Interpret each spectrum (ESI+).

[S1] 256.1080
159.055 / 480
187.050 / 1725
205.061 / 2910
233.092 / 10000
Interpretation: Ion formula C14H14N3O2+; adduct and structure open. This ion alone may not settle the call. Some main peaks are unassigned, so the spectrum may be mixed. RT 3.0 min.

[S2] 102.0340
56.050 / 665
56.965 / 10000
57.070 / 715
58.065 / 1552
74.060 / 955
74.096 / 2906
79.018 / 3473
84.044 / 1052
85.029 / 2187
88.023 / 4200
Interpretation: Unknown. RT 3.1 min.

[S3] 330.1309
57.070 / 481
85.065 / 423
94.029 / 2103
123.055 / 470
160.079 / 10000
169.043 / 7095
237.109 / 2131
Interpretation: Candidate ion formulas, none certain: C14H24N3O2S2+ 0.68. The first would be C14H23N3O2S2 as [M+H]+. Assuming C14H24N3O2S2+: assigned ions: 237.109 C9H21N2OS2+, 169.043 C7H9N2OS+, 160.079 C7H14NOS+, 123.055 C6H7N2O+, 94.029 C5H4NO+, 85.065 C5H9O+, 57.070 C4H9+. RT 3.1 min.

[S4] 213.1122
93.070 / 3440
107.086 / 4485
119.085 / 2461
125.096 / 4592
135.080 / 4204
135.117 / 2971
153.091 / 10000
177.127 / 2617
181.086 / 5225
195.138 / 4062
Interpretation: Mass differences fit CH4O to 181.086, C2H4O2 to 153.091. Small ions: 135.117 C10H15+, 135.080 C9H11O+, 125.096 C8H13O+, 119.085 C9H11+, 107.086 C8H11+, 93.070 C7H9+. RT 3.1 min.

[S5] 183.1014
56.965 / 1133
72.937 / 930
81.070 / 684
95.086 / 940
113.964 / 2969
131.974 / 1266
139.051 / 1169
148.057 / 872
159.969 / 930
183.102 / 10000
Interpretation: Ion C10H15O3+, likely [M+H]+ of C10H14O3; structure open. RT 3.1 min.

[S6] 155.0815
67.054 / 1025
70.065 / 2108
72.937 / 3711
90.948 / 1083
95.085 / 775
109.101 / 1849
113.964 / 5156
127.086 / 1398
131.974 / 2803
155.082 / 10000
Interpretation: Ion formula C7H11N2O2+; adduct and structure open. Some main peaks are unassigned, so the spectrum may be mixed. RT 3.1 min.

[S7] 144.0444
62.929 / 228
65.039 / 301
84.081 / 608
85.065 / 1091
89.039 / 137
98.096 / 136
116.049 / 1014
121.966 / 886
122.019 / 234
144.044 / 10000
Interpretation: Ion formula C9H6NO+; adduct and structure open. RT 3.2 min.

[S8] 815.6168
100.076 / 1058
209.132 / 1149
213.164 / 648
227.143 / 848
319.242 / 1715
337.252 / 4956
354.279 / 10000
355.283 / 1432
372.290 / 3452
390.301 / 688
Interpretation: Best ion formula, uncertain: C48H83N2O8+. Likely class: Steroids and steroid derivatives. RT 3.2 min.
Peak assignments: 100.076: C5H10NO+; 209.132: C16H17+; 213.164: C16H21+; 227.143: C16H19O+; 319.242: C24H31+; 337.252: C24H33O+; 354.279: C24H36NO+; 372.290: C24H38NO2+; 390.301: C24H40NO3+
Chance of each structure: CC(CCC(N)=O)C1CCC2C3C(O)CC4CC(O)CCC4(C)C3CC(O)C12C as [2M+H]+ (0.30); CC(CCC(=O)NC1CCC2(C)C(C1)CC(O)C1C2CC(O)C2(C)C(C(C)CCC(=O)O)CCC12)C1CCC2C3C(O)CC4CC(O)CCC4(C)C3CC(O)C12C as [M+NH4]+ (0.03); something else (0.67)

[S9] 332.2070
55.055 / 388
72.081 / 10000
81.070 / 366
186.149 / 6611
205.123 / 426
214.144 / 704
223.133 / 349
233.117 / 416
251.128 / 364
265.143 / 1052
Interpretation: Best ion formula, uncertain: C16H30NO6+. RT 3.3 min.
Peak assignments: 72.081: C4H10N+; 186.149: C10H20NO2+ loss of C6H10O4; 205.123: C13H17O2+ loss of C3H13NO4; 214.144: C11H20NO3+ loss of C5H10O3; 233.117: C14H17O3+ loss of C2H13NO3; 265.143: C15H21O4+ loss of CH9NO2
Chance of each structure for C16H29NO6 [M+H]+: CN(C)CCOC1C(C2COC(C)(C)O2)OC2OC(C)(C)OC21 (0.32); something else (0.68)

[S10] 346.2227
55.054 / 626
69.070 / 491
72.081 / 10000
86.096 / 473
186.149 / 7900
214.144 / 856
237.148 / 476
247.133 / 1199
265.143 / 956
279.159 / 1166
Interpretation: Best ion formula, uncertain: C17H32NO6+. RT 3.4 min.
Peak assignments: 55.054: C4H7+; 69.070: C5H9+; 72.081: C4H10N+; 86.096: C5H12N+; 186.149: C10H20NO2+ loss of C7H12O4; 214.144: C11H20NO3+ loss of C6H12O3; 237.148: C14H21O3+ loss of C3H11NO3; 247.133: C15H19O3+ loss of C2H13NO3; 265.143: C15H21O4+ loss of C2H11NO2; 279.159: C16H23O4+ loss of CH9NO2

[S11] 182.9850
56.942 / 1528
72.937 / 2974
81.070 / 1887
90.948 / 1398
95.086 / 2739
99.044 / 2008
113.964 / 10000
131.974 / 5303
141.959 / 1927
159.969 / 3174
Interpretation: Likely inorganic or metal-containing ion. This scan alone may not settle the call. RT 3.5 min.

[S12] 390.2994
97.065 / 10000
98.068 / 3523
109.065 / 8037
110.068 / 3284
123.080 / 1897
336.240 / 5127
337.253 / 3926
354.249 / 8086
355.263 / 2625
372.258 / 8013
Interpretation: Best ion formula, uncertain: C24H40NO3+. This scan alone may not settle the call. RT 3.6 min.
Peak assignments: 97.065: C6H9O+; 109.065: C7H9O+; 123.080: C8H11O+; 337.253: C24H33O+ loss of 2 H2O + NH3; 355.263: C24H35O2+ loss of H2O + NH3

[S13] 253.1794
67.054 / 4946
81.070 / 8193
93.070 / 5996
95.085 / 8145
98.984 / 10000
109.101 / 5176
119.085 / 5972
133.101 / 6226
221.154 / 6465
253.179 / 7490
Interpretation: Ion formula C15H25O3+; adduct and structure open. RT 3.7 min.
Peak assignments: 67.054: C5H7+ loss of C10H18O3; 81.070: C6H9+ loss of C9H16O3; 93.070: C7H9+ loss of C8H16O3; 95.085: C7H11+ loss of C8H14O3; 109.101: C8H13+ loss of C7H12O3; 119.085: C9H11+ loss of C6H14O3; 133.101: C10H13+ loss of C5H12O3; 221.154: C14H21O2+ loss of CH4O; 253.179: C15H25O3+ (precursor)

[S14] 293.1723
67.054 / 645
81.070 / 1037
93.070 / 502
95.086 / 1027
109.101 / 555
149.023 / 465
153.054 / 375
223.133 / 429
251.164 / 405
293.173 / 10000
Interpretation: A weak lead: FA 14:2;O2 methyl ester, C15H26O4, [M+Na]+. RT 3.7 min.
Peak assignments: 67.054: C5H7+; 81.070: C6H9+; 93.070: C7H9+; 95.086: C7H11+ loss of C8H15NaO4; 109.101: C8H13+ loss of C7H13NaO4; 153.054: C8H9O3+ loss of C7H17NaO; 223.133: C13H19O3+ loss of C2H7NaO; 251.164: C15H23O3+ loss of H3NaO; 293.173: C15H26NaO4+ (precursor)

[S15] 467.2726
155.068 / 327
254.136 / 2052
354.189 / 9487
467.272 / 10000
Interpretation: Best ion formula, uncertain: C22H40N2NaO7+. RT 4.1 min.
Peak assignments: 254.136: C11H21NNaO4+; 354.189: C16H29NNaO6+ loss of C6H11NO; 467.272: C22H40N2NaO7+ (precursor)

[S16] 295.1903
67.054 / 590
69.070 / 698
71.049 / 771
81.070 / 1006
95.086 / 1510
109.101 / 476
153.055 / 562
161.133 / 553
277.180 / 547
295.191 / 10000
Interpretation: Tentatively 4-methoxy-6-(10-oxoundecyl)pyran-2-one, COc1cc(CCCCCCCCCC(C)=O)oc(=O)c1 (C17H26O4, [M+H]+). RT 4.2 min.
Peak assignments: 67.054: C5H7+; 69.070: C5H9+; 71.049: C4H7O+; 81.070: C6H9+; 95.086: C7H11+; 109.101: C8H13+ loss of C9H14O4; 153.055: C8H9O3+ loss of C9H18O; 161.133: C12H17+ loss of C5H10O4; 277.180: C17H25O3+ loss of H2O; 295.191: C17H27O4+ (precursor)
Chance of each structure for C17H26O4 [M+H]+: 4-methoxy-6-(10-oxoundecyl)pyran-2-one, COc1cc(CCCCCCCCCC(C)=O)oc(=O)c1 (0.66); 3-(1-hydroxydodec-11-enylidene)oxane-2,4-dione, C=CCCCCCCCCCC(O)=C1C(=O)CCOC1=O (0.04); something else (0.30)

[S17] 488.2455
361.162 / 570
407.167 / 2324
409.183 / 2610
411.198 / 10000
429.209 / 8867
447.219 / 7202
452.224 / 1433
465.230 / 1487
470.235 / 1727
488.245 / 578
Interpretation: Mass differences fit H2O to 470.235, 2 H2O to 452.224. Candidate ion formulas, none certain: C27H38NO5S+ 0.41. RT 4.2 min.

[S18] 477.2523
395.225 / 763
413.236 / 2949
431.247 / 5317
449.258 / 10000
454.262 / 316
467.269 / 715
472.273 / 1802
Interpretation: Mass differences fit CO to 449.258, CH2O2 to 431.247, CH2O2 + H2O to 413.236. Candidate ion formulas, none certain: C32H33N2O2+ 0.17. RT 4.2 min.

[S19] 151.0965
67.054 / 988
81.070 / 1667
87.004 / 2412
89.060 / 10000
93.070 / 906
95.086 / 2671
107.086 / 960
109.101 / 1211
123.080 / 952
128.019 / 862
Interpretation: Tentatively Triethylene glycol, OCCOCCOCCO (C6H14O4, [M+H]+). Likely class: Organooxygen compounds. RT 4.4 min.
Peak assignments: 67.054: C5H7+ loss of CH8O4; 89.060: C4H9O2+ loss of C2H6O2
Chance of each structure for C6H14O4 [M+H]+: Triethylene glycol, OCCOCCOCCO (0.60); something else (0.40)

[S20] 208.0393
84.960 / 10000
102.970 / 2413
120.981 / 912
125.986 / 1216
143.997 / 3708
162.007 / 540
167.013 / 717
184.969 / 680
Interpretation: Reads as calcium adduct ion (CaC7H10N3O2+). RT 4.4 min.

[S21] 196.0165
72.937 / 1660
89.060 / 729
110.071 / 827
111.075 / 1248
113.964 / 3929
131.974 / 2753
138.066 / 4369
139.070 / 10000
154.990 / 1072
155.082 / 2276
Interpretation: Likely inorganic or metal-containing ion. RT 4.4 min.

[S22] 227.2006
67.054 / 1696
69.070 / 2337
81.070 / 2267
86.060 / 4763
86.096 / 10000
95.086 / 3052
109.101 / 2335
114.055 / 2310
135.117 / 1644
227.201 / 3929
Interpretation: Small ions: 109.101 C8H13+, 95.086 C7H11+, 81.070 C6H9+, 69.070 C5H9+, 67.054 C5H7+. RT 4.5 min.

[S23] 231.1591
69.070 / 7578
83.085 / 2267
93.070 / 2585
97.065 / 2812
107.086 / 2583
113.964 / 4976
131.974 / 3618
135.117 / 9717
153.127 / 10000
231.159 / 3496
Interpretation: Small ions: 153.127 C10H17O+, 97.065 C6H9O+, 83.085 C6H11+, 69.070 C5H9+. RT 4.7 min.

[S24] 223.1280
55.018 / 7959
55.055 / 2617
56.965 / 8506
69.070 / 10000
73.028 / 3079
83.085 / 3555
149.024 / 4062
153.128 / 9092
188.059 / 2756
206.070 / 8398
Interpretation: Small ions: 83.085 C6H11+, 73.028 C3H5O2+, 69.070 C5H9+, 55.055 C4H7+. RT 4.7 min.

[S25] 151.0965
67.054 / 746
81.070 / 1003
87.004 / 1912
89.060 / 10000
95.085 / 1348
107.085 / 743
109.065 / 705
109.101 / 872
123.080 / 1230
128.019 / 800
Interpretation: Tentatively Triethylene glycol, OCCOCCOCCO (C6H14O4, [M+H]+). Likely class: Organooxygen compounds. RT 4.8 min.
Peak assignments: 67.054: C5H7+ loss of CH8O4; 89.060: C4H9O2+ loss of C2H6O2
Chance of each structure for C6H14O4 [M+H]+: Triethylene glycol, OCCOCCOCCO (0.60); something else (0.40)

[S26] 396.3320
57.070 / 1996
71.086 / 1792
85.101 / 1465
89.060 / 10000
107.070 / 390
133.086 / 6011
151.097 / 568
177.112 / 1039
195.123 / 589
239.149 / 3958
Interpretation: Tentatively 2-[2-[2-[2-(2-decoxyethoxy)ethoxy]ethoxy]ethoxy]ethanol, CCCCCCCCCCOCCOCCOCCOCCOCCO or a related isomer (C20H42O6, [M+NH4]+). Likely class: Organooxygen compounds. RT 5.4 min.
Peak assignments: 57.070: C4H9+; 71.086: C5H11+; 85.101: C6H13+; 89.060: C4H9O2+; 133.086: C6H13O3+; 151.097: C6H15O4+; 177.112: C8H17O4+; 195.123: C8H19O5+; 239.149: C10H23O6+ loss of C10H23N
Chance of each structure for C20H42O6 [M+NH4]+: 2-[2-[2-[2-(2-decoxyethoxy)ethoxy]ethoxy]ethoxy]ethanol, CCCCCCCCCCOCCOCCOCCOCCOCCO (0.52); CCCCC(C)CCCCOCCOCCOCCOCCOCCO (0.06); CCCCCCC(C)CCOCCOCCOCCOCCOCCO (0.05); CC(C)CCCCCCCOCCOCCOCCOCCOCCO (0.04); CCCCCC(C)CCCOCCOCCOCCOCCOCCO (0.04); something else (0.29)

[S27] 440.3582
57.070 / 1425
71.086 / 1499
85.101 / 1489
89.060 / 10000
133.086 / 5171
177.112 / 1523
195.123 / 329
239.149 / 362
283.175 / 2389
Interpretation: Tentatively CCCCCCCCCCOCCOCCOCCOCCOCCOCCO or a related isomer (C22H46O7, [M+NH4]+). Likely class: Organooxygen compounds. RT 5.4 min.
Peak assignments: 57.070: C4H9+; 71.086: C5H11+; 85.101: C6H13+; 89.060: C4H9O2+; 133.086: C6H13O3+; 177.112: C8H17O4+; 283.175: C12H27O7+ loss of C10H23N
Chance of each structure for C22H46O7 [M+NH4]+: CCCCCCCCCCOCCOCCOCCOCCOCCOCCO (0.64); CC(C)CCCCCCCOCCOCCOCCOCCOCCOCCO (0.06); something else (0.30)

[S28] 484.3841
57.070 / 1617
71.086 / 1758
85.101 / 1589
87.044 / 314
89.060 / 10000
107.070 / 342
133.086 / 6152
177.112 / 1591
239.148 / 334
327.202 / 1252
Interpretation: Tentatively CCCCCCCCCCOCCOCCOCCOCCOCCOCCOCCO or a related isomer (C24H50O8, [M+NH4]+). RT 5.4 min.
Peak assignments: 57.070: C4H9+; 71.086: C5H11+; 85.101: C6H13+; 89.060: C4H9O2+; 133.086: C6H13O3+; 177.112: C8H17O4+; 327.202: C14H31O8+ loss of C10H23N
Chance of each structure for C24H50O8 [M+NH4]+: CCCCCCCCCCOCCOCCOCCOCCOCCOCCOCCO (0.67); something else (0.33)

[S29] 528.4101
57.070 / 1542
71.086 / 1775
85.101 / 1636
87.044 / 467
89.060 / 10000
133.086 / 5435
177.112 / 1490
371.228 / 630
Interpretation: [M+NH4]+ of C26H54O9; probably CCCCCCCCCCOCCOCCOCCOCCOCCOCCOCCOCCO or a near isomer. Likely class: Organooxygen compounds. RT 5.4 min.
Peak assignments: 57.070: C4H9+; 71.086: C5H11+; 85.101: C6H13+; 87.044: C4H7O2+; 89.060: C4H9O2+; 133.086: C6H13O3+; 177.112: C8H17O4+; 371.228: C16H35O9+ loss of C10H23N
Chance of each structure for C26H54O9 [M+NH4]+: CCCCCCCCCCOCCOCCOCCOCCOCCOCCOCCOCCO (0.71); something else (0.29)

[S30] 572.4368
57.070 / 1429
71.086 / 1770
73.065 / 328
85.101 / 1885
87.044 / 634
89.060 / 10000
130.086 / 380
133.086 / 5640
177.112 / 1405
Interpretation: Tentatively CCCCCCCCCCOCCOCCOCCOCCOCCOCCOCCOCCOCCO or a related isomer (C28H58O10, [M+NH4]+). Likely class: Organooxygen compounds. RT 5.4 min.
Peak assignments: 57.070: C4H9+; 71.086: C5H11+; 85.101: C6H13+; 87.044: C4H7O2+; 89.060: C4H9O2+; 133.086: C6H13O3+; 177.112: C8H17O4+
Chance of each structure for C28H58O10 [M+NH4]+: CCCCCCCCCCOCCOCCOCCOCCOCCOCCOCCOCCOCCO (0.54); CC(C)CCCCCCCOCCOCCOCCOCCOCCOCCOCCOCCOCCO (0.04); something else (0.42)

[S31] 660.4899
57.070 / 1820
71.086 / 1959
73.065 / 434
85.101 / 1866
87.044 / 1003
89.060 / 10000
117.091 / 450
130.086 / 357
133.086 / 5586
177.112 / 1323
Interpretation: Tentatively CCCCCCCCCCOCCOCCOCCOCCOCCOCCOCCOCCOCCOCCOCCO or a related isomer (C32H66O12, [M+NH4]+). Likely class: Organooxygen compounds. RT 5.5 min.
Peak assignments: 57.070: C4H9+; 71.086: C5H11+; 73.065: C4H9O+; 85.101: C6H13+; 87.044: C4H7O2+; 89.060: C4H9O2+; 117.091: C6H13O2+; 133.086: C6H13O3+; 177.112: C8H17O4+
Chance of each structure for C32H66O12 [M+NH4]+: CCCCCCCCCCOCCOCCOCCOCCOCCOCCOCCOCCOCCOCCOCCO (0.61); something else (0.39)

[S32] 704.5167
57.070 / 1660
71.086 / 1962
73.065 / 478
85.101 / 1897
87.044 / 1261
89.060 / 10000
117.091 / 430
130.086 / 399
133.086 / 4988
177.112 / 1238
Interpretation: Tentatively CCCCCCCCCCOCCOCCOCCOCCOCCOCCOCCOCCOCCOCCOCCOCCO or a related isomer (C34H70O13, [M+NH4]+). Likely class: Organooxygen compounds. RT 5.5 min.
Peak assignments: 57.070: C4H9+; 71.086: C5H11+; 73.065: C4H9O+; 85.101: C6H13+; 87.044: C4H7O2+; 89.060: C4H9O2+; 117.091: C6H13O2+; 133.086: C6H13O3+; 177.112: C8H17O4+
Chance of each structure for C34H70O13 [M+NH4]+: CCCCCCCCCCOCCOCCOCCOCCOCCOCCOCCOCCOCCOCCOCCOCCO (0.58); something else (0.42)

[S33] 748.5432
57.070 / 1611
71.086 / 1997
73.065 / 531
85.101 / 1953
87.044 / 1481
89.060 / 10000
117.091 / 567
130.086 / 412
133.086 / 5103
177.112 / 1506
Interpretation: Tentatively CCCCCCCCCCOCCOCCOCCOCCOCCOCCOCCOCCOCCOCCOCCOCCOCCO or a related isomer (C36H74O14, [M+NH4]+). RT 5.5 min.
Peak assignments: 57.070: C4H9+; 71.086: C5H11+; 73.065: C4H9O+; 85.101: C6H13+; 87.044: C4H7O2+; 89.060: C4H9O2+; 117.091: C6H13O2+; 133.086: C6H13O3+; 177.112: C8H17O4+
Chance of each structure for C36H74O14 [M+NH4]+: CCCCCCCCCCOCCOCCOCCOCCOCCOCCOCCOCCOCCOCCOCCOCCOCCO (0.61); something else (0.39)

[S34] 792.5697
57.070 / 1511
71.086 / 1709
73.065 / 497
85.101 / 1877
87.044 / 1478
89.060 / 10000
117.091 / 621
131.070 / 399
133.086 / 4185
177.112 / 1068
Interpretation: [M+NH4]+ of C38H78O15; probably CCCCCCCCCCOCCOCCOCCOCCOCCOCCOCCOCCOCCOCCOCCOCCOCCOCCO or a near isomer. Likely class: Organooxygen compounds. RT 5.5 min.
Peak assignments: 57.070: C4H9+; 71.086: C5H11+; 73.065: C4H9O+; 85.101: C6H13+; 87.044: C4H7O2+; 89.060: C4H9O2+; 117.091: C6H13O2+; 133.086: C6H13O3+; 177.112: C8H17O4+
Chance of each structure for C38H78O15 [M+NH4]+: CCCCCCCCCCOCCOCCOCCOCCOCCOCCOCCOCCOCCOCCOCCOCCOCCOCCO (0.71); something else (0.29)

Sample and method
Source given for the study: community of bacterial strains
Instrument: Q Exactive Plus
Study design: Bacterial strains were isolated from the Neptune's Cup sponge Cliona patera, grown in marine broth and extracted with ethyl acetate. Extracts of quorum sensing inhibitory strains were profiled by LC-MS/MS molecular networking to compare their chemistry.
Preparation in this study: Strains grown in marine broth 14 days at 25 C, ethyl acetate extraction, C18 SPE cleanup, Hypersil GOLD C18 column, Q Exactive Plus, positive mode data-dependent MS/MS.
Sample metadata: medium: marine broth; setting: sponge inner cup; method: Q Exactive Plus, C18, positive mode; extract: ethyl acetate; material: bacterial culture ethyl acetate extract
Project: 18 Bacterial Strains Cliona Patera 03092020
